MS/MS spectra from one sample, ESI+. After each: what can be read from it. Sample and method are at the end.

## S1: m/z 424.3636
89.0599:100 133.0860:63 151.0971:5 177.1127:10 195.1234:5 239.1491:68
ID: [M+NH4]+ of C22H46O6; probably Laureth-5, CCCCCCCCCCCCOCCOCCOCCOCCOCCO or a near isomer. Class: Organooxygen compounds. Estimated probability 0.78. tR 7.0 min.
Peak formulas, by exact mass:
- 151.0971: C6H15O4+
- 195.1234: C8H19O5+
- 239.1491: C10H23O6+
Ranked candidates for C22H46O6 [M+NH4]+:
- Laureth-5, CCCCCCCCCCCCOCCOCCOCCOCCOCCO (0.49)
- CCCCCCCCCCC(C)OCCOCCOCCOCCOCCO (0.17)
- CCCCCCCCCC(CC)OCCOCCOCCOCCOCCO (0.09)
- CCCCCCCC(CCCC)OCCOCCOCCOCCOCCO (0.04)
- none of these (0.21)

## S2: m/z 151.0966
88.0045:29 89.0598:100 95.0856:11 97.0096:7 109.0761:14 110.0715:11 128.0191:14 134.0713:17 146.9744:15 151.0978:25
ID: [M+H]+ of C6H14O4, probably Triethylene glycol, OCCOCCOCCO. tR 7.0 min.

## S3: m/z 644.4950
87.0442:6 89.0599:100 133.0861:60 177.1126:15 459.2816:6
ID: Ion C32H70NO11+, likely [M+NH4]+ of C32H66O11; structure open. Class: Organooxygen compounds. Estimated probability 0.89. tR 6.9 min.
Peak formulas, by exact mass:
- 87.0442: C4H7O2+
- 89.0599: C4H9O2+
- 133.0861: C6H13O3+
- 177.1126: C8H17O4+
- 459.2816: C20H43O11+
Ranked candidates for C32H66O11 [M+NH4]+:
- CCCCCCCCCCCCOCCOCCOCCOCCOCCOCCOCCOCCOCCOCCO (0.37)
- CC(C)CC(C)CC(CC(C)C)OCCOCCOCCOCCOCCOCCOCCOCCOCCOCCO (0.06)
- CCCCCCCCCCC(C)OCCOCCOCCOCCOCCOCCOCCOCCOCCOCCO (in silico) (0.04)
- none of these (0.53)

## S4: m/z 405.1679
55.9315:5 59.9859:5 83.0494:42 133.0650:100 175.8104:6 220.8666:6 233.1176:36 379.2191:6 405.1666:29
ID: By mass alone: 83.0494 C5H7O+. Ranked ion formulas (unconfirmed): C18H30O8P+ 0.20. tR 6.9 min.

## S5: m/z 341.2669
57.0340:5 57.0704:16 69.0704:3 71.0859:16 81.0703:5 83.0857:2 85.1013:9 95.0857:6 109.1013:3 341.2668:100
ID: [M+Na]+ of C18H38O4; a weak lead is Triethylene Glycol Monododecyl Ether, CCCCCCCCCCCCOCCOCCOCCO or something close to it. Another ion of the same compound would help confirm this. Estimated probability 0.57. tR 7.0 min.
Peak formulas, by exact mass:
- 57.0340: C3H5O+
- 57.0704: C4H9+
- 69.0704: C5H9+
- 71.0859: C5H11+
- 81.0703: C6H9+
- 83.0857: C6H11+
- 85.1013: C6H13+
- 95.0857: C7H11+
- 109.1013: C8H13+
- 341.2668: C18H38NaO4+ precursor

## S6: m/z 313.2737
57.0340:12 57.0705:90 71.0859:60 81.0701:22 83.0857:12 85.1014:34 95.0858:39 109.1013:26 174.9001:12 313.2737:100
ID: Likely the lipid MG 16:0 (C19H38O4, [M+H-H2O]+). Estimated probability 0.81. tR 6.9 min.
Peak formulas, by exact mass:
- 57.0340: C3H5O+
- 57.0705: C4H9+
- 71.0859: C5H11+
- 81.0701: C6H9+
- 83.0857: C6H11+
- 85.1014: C6H13+
- 95.0858: C7H11+
- 109.1013: C8H13+
- 313.2737: C19H37O3+ precursor

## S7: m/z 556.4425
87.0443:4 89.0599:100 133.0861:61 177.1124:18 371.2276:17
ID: [M+NH4]+ of C28H58O9; probably Octaethylene glycol monododecyl ether, CCCCCCCCCCCCOCCOCCOCCOCCOCCOCCOCCOCCO or a near isomer. Class: Organooxygen compounds. Estimated probability 0.74. tR 7.0 min.
Peak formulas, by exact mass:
- 89.0599: C4H9O2+
- 133.0861: C6H13O3+
- 177.1124: C8H17O4+
- 371.2276: C16H35O9+
Ranked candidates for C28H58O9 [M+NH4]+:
- Octaethylene glycol monododecyl ether, CCCCCCCCCCCCOCCOCCOCCOCCOCCOCCOCCOCCO (0.74)
- none of these (0.26)

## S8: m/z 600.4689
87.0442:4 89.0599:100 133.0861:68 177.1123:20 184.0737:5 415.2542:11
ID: [M+NH4]+ of C30H62O10; probably Polidocanol, CCCCCCCCCCCCOCCOCCOCCOCCOCCOCCOCCOCCOCCO or a near isomer. Estimated probability 0.86. tR 7.0 min.
Peak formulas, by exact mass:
- 87.0442: C4H7O2+
- 89.0599: C4H9O2+
- 133.0861: C6H13O3+
- 177.1123: C8H17O4+
- 415.2542: C18H39O10+
Ranked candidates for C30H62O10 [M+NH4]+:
- Polidocanol, CCCCCCCCCCCCOCCOCCOCCOCCOCCOCCOCCOCCOCCO (0.86)
- none of these (0.14)

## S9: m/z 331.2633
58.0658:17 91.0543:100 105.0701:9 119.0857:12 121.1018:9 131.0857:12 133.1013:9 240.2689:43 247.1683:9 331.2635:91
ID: Ion formula C22H35O2+; adduct and structure open. A better scan would help confirm this. Estimated probability 0.98. tR 6.9 min.
Peak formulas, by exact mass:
- 91.0543: C7H7+
- 105.0701: C8H9+
- 119.0857: C9H11+
- 121.1018: C9H13+
- 131.0857: C10H11+
- 133.1013: C10H13+
- 331.2635: C22H35O2+ precursor

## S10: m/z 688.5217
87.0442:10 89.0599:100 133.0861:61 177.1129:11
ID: Ion C34H74NO12+, likely [M+NH4]+ of C34H70O12; structure open. Estimated probability 0.87. tR 6.9 min.
Peak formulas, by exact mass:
- 87.0442: C4H7O2+
- 89.0599: C4H9O2+
- 133.0861: C6H13O3+
- 177.1129: C8H17O4+
Ranked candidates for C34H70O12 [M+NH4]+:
- CCCCCCCCCCCCOCCOCCOCCOCCOCCOCCOCCOCCOCCOCCOCCO (0.36)
- CCCCCCCCCCC(C)OCCOCCOCCOCCOCCOCCOCCOCCOCCOCCOCCO (in silico) (0.04)
- none of these (0.60)

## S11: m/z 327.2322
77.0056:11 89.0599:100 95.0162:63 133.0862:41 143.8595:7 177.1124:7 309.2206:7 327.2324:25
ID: Tentative composition C22H31O2+. A better scan would help confirm this. tR 7.0 min.

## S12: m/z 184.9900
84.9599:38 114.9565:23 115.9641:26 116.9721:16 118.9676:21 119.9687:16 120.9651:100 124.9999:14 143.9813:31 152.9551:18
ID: Reads as inorganic or metal-containing ion. Estimated probability 0.80. tR 6.9 min.

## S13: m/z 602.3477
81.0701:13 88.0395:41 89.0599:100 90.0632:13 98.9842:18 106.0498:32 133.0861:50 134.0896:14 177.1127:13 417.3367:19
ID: A weak lead: LPS 24:4, C30H52NO9P, [M+H]+. Estimated probability 0.63. tR 6.9 min.
Peak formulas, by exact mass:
- 81.0701: C6H9+
- 88.0395: C3H6NO2+
- 89.0599: C4H9O2+
- 98.9842: H4O4P+
- 106.0498: C3H8NO3+
- 133.0861: C6H13O3+
- 177.1127: C8H17O4+
- 417.3367: C27H45O3+

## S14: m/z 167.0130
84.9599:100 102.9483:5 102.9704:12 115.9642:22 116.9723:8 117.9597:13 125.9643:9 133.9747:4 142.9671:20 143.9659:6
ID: Reads as inorganic or metal-containing ion. Estimated probability 0.80. tR 7.0 min.

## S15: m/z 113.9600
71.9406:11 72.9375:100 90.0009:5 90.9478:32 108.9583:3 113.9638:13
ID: Reads as inorganic or metal-containing ion. Estimated probability 0.80. tR 7.0 min.

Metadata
Sample origin: Mus musculus
Instrument: Q Exactive
Preparation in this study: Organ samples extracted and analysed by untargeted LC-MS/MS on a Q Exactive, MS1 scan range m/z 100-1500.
Sex: female
Study: ABX 3D Mouse Plates 22-28
